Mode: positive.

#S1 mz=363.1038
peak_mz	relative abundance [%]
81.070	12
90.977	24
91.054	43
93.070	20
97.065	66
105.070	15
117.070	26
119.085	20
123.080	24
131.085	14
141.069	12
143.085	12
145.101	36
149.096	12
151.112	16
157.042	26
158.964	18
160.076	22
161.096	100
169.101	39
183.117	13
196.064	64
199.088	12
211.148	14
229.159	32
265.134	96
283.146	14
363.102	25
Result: Precursor loses SO3 to 283.146. Low-mass fragments fit 169.101 C13H13+, 151.112 C10H15O+, 149.096 C10H13O+, 145.101 C11H13+, 143.085 C11H11+, 141.069 C11H9+, 131.085 C10H11+, 119.085 C9H11+, 117.070 C9H9+, 105.070 C8H9+, 97.065 C6H9O+, 93.070 C7H9+, 91.054 C7H7+, 81.070 C6H9+. Often a marker: 91.054 (benzyl or tropylium); isomers are possible. Tentative formulas, best first: C17H20ClN4OS+ (score 0.30, explains 87%); C19H21Cl2N2O+ (score 0.09, explains 96%). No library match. Elutes at 3.5 min.

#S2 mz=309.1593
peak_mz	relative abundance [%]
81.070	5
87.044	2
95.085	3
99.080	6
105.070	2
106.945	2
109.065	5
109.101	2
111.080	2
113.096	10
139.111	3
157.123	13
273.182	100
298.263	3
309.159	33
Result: Precursor loses HCl to 273.182. Low-mass fragments fit 157.123 C9H17O2+, 99.080 C6H11O+, 81.070 C6H9+. Formula: undetermined. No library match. Elutes at 3.8 min.

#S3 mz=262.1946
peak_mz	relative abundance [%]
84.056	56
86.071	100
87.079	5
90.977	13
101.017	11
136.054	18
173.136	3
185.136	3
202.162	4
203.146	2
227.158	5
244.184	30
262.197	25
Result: Precursor loses H2O to 244.184. Low-mass fragments fit 86.071 C3H8N3+. Tentative formulas, best first: C12H28N3OS+ (score 0.25, explains 88%). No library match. Elutes at 3.4 min.

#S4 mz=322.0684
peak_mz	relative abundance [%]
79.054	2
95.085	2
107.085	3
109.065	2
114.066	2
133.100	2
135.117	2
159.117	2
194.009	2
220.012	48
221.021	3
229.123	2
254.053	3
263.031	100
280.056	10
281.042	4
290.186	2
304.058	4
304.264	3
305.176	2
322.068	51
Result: Tentative formulas, best first: C14H16N3O2S2+ (score 0.30, explains 83%); C13H12N3O7+ (score 0.10, explains 78%). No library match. Elutes at 3.6 min.

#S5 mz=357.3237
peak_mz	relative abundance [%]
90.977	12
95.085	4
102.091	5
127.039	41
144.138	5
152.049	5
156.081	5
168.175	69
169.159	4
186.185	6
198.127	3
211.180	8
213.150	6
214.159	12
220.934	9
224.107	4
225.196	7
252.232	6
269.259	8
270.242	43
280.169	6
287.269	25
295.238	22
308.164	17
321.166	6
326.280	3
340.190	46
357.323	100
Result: Low-mass fragments fit 168.175 C11H22N+, 156.081 C11H10N+, 127.039 C6H7O3+, 102.091 C5H12NO+, 95.085 C7H11+. Formula: undetermined. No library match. Elutes at 3.5 min.

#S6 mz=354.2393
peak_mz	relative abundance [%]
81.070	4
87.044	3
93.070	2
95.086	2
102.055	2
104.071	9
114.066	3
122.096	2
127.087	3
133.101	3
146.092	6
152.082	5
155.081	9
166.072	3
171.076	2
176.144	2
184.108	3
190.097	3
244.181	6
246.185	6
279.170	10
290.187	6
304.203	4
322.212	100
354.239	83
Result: Precursor loses CH4O to 322.212. Low-mass fragments fit 152.082 C7H10N3O+, 146.092 C5H12N3O2+, 104.071 C4H10NO2+. Tentative formulas, best first: C18H32N3O4+ (score 0.30, explains 96%). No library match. Elutes at 3.4 min.

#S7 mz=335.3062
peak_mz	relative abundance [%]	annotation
79.054	3
81.070	6	C6H9+
84.081	34	C5H10N+
91.054	3
93.070	6	C7H9+
95.085	5	C7H11+
97.065	3
105.070	4	C8H9+
107.085	5	C8H11+
109.101	3
114.091	19	C6H12NO+
117.070	3
119.086	3
129.070	3
131.085	4	C10H11+
131.118	4
133.101	4
135.116	4
139.075	4
143.118	100	C7H15N2O+
147.116	4
151.112	3
161.132	3
197.132	3
281.191	3
299.201	5
317.210	3
335.306	75	C21H39N2O+ (precursor)
Result: C21H39N2O+; most likely C21H38N2O as [M+H]+. No structure assigned. Estimated probability 0.75. Elutes at 3.7 min.
Candidates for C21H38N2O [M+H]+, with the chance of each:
0.12 CC(=O)NCCCCNCC=C(C)CCC=C(C)CCC=C(C)C (in silico)
0.88 something else

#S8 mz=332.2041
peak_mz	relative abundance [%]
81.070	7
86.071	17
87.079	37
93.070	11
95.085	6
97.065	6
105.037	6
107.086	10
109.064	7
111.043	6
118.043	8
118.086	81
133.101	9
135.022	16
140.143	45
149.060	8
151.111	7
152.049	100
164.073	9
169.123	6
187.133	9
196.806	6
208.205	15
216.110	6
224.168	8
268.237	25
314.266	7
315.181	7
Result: Low-mass fragments fit 140.143 C9H18N+, 133.101 C10H13+, 118.086 C5H12NO2+, 107.086 C8H11+, 97.065 C6H9O+, 95.085 C7H11+, 93.070 C7H9+, 86.071 C3H8N3+, 81.070 C6H9+. Formula: undetermined. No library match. Elutes at 3.7 min.

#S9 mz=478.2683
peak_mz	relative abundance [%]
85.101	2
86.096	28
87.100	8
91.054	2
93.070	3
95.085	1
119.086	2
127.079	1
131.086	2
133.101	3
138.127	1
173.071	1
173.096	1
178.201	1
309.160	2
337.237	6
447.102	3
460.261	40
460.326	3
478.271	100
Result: Low-mass fragments fit 133.101 C10H13+, 93.070 C7H9+, 86.096 C5H12N+. Often a marker: 86.096 (leucine or isoleucine immonium); isomers are possible. Tentative formulas, best first: C28H36N3O4+ (score 0.24, explains 74%). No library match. Elutes at 3.4 min.

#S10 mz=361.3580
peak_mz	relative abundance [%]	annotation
84.081	13	C5H10N+
86.096	1	C5H12N+
95.085	1	C7H11+
98.096	11	C6H12N+
101.107	1	C5H13N2+
107.085	1
109.101	2	C8H13+
121.101	1
123.117	1	C9H15+
135.117	2	C10H15+
138.128	3	C9H16N+
140.143	2	C9H18N+
149.132	2	C11H17+
157.170	1
163.148	1
169.170	3	C10H21N2+
205.195	2	C15H25+
276.268	1	C19H34N+ (loss of C5H11N)
290.284	24	C20H36N+ (loss of C4H9N)
293.295	3	C19H37N2+ (loss of C5H8)
361.357	100	C24H45N2+ (precursor)
Result: C24H45N2+; most likely C24H44N2 as [M+H]+. No structure assigned. Estimated probability 0.83. Elutes at 3.6 min.

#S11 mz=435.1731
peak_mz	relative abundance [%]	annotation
79.027	2
84.081	8	C5H10N+ tetrahydropyridinium (piperidine type)
86.096	100	C5H12N+
140.144	6	C9H18N+
158.929	3
203.237	3
350.084	4	C20H16NO3S+ (loss of C5H11N)
363.776	3
404.130	13	C24H22NO3S+ (loss of CH5N)
Result: [M+H]+ of C25H26N2O3S, probably CCc1cc2c(=O)c(-c3nc4ccccc4s3)c(C)oc2c(CN2CCCCC2)c1O. Estimated probability 0.72. Elutes at 3.4 min.
Candidates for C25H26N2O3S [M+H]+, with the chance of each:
0.72 CCc1cc2c(=O)c(-c3nc4ccccc4s3)c(C)oc2c(CN2CCCCC2)c1O
0.28 something else

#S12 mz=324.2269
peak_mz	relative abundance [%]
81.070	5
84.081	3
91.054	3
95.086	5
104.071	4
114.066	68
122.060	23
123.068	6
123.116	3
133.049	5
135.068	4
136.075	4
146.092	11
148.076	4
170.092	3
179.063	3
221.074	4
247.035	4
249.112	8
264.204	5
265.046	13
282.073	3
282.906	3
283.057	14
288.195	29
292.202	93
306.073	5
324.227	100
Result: Precursor loses CH4O to 292.202. Low-mass fragments fit 146.092 C5H12N3O2+, 122.060 C7H8NO+, 114.066 C4H8N3O+, 81.070 C6H9+. Formula: undetermined. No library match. Elutes at 3.5 min.

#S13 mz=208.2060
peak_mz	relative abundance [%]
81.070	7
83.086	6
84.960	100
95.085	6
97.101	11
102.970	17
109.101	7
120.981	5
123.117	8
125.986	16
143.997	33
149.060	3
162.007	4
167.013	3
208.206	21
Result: Best ion formula, uncertain: C14H26N+. The call may need more than this one scan. Much of the strong signal is not assigned to this ion. Elutes at 3.6 min.

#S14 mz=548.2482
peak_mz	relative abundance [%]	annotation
79.054	5	C6H7+
81.070	6	C6H9+
93.070	7	C7H9+
95.049	9	C6H7O+
105.070	7	C8H9+
110.027	11
113.060	5	C6H9O2+
125.017	6
125.096	8	C8H13O+
129.054	100	C6H9O3+
147.117	5	C11H15+
152.049	33	C11H6N+
173.020	7
173.096	31	C12H13O+
175.112	13	C12H15O+
184.074	10
199.111	5	C14H15O+
203.143	8	C14H19O+
297.185	6	C20H25O2+
315.194	14	C20H27O3+
333.207	7	C20H29O4+
363.256	10
389.233	22	C23H33O5+
399.084	5
407.242	71	C23H35O6+
466.872	6
469.205	5	C23H33O10+ (loss of C5H5N)
513.279	19
Result: Best ion formula, uncertain: C28H38NO10+. Estimated probability 0.59. Elutes at 3.4 min.

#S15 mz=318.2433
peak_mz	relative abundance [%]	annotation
79.054	3	C6H7+
81.070	6	C6H9+
86.071	3
87.079	2
91.054	2	C7H7+
93.070	5	C7H9+
95.085	3	C7H11+
105.070	3	C8H9+
107.086	6	C8H11+
109.065	2	C7H9O+
109.101	2	C8H13+
110.027	2
119.085	2	C9H11+
121.101	2	C9H13+
123.080	2	C8H11O+
128.107	20	C7H14NO+
131.085	1	C10H11+
145.101	2	C11H13+
151.023	2
152.049	11
154.122	2	C9H16NO+
157.101	2	C12H13+
171.117	2	C13H15+
173.132	2	C13H17+
182.153	4	C11H20NO+
208.170	5	C13H22NO+
300.233	10	C20H30NO+ (loss of H2O)
318.243	100	C20H32NO2+ (precursor)
Result: C20H32NO2+; most likely C20H31NO2 as [M+H]+. No structure assigned. Estimated probability 0.84. Elutes at 3.6 min.
Candidates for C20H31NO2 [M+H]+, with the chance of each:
0.05 CC12CCC3C(CCC4CCC(=O)NCCC43C)C1CCC2=O
0.04 CN1CCC2(C)C(CCC3C4CCC(=O)C4(C)CCC32)CC1=O
0.04 CC1C2C3CC(O)CC3(C)CCC2C2(C)CCC(=O)C=C2N1C
0.04 CN1CC2CCC3C4CCC(=O)C4(C)CCC3C2(C)CCC1=O
0.04 CC(=O)C1CCC2C3CCC4NC(=O)CCC4(C)C3CCC12C
0.79 something else

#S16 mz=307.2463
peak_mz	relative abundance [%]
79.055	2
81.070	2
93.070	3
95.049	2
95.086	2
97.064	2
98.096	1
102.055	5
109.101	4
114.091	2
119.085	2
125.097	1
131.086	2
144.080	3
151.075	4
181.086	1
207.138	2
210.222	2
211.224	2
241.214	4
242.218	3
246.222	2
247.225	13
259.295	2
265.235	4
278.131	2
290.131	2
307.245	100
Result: Precursor loses C2H2O to 265.235, C2H4O2 to 247.225. Low-mass fragments fit 119.085 C9H11+, 109.101 C8H13+, 102.055 C4H8NO2+, 98.096 C6H12N+, 95.086 C7H11+, 95.049 C6H7O+, 93.070 C7H9+, 81.070 C6H9+, 79.055 C6H7+. Formula: undetermined. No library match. Elutes at 3.4 min.

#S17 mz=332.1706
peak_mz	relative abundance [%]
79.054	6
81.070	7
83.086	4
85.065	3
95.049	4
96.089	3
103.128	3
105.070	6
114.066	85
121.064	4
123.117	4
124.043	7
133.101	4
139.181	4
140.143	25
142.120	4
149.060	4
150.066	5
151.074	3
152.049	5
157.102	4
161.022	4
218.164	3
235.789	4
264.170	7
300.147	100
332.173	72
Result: Low-mass fragments fit 140.143 C9H18N+, 114.066 C4H8N3O+, 105.070 C8H9+, 81.070 C6H9+, 79.054 C6H7+. Formula: undetermined. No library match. Elutes at 3.5 min.

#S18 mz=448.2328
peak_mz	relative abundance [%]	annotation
81.034	2
83.049	3
84.081	3
85.028	4
91.054	3
105.069	3
107.086	8	C8H11+
111.044	5	C6H7O2+
115.054	2
117.070	31	C9H9+
119.085	100	C9H11+
121.065	3
129.054	10	C6H9O3+
133.065	16	C9H9O+
135.080	54	C9H11O+
147.065	4	C6H11O4+
151.075	20	C9H11O2+
223.148	2
251.143	5	C18H19O+
267.137	6	C18H19O2+
279.123	2
297.133	4	C15H21O6+
413.196	3
431.206	6	C24H31O7+ (loss of NH3)
Result: C24H34NO7+; most likely C24H30O7 as [M+NH4]+. No structure assigned. Estimated probability 0.75. Elutes at 3.7 min.

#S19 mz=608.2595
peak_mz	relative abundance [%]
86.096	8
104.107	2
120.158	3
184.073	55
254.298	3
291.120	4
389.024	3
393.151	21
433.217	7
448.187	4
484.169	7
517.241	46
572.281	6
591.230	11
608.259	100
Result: Precursor loses HCl to 572.281. Low-mass fragments fit 86.096 C5H12N+. Tentative formulas, best first: C32H38N3O9+ (score 0.42, explains 87%). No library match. Elutes at 3.8 min.

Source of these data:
Sample origin: Tunicata
Mass spectrometer: 6545 Q-TOF LC/MS
Preparation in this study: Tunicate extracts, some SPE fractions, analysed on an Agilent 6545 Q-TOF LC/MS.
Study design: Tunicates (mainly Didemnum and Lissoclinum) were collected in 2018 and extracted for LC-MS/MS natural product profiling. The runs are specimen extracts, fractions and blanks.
Method: Agilent 6545 Q-TOF LC/MS
Material: tunicate
Data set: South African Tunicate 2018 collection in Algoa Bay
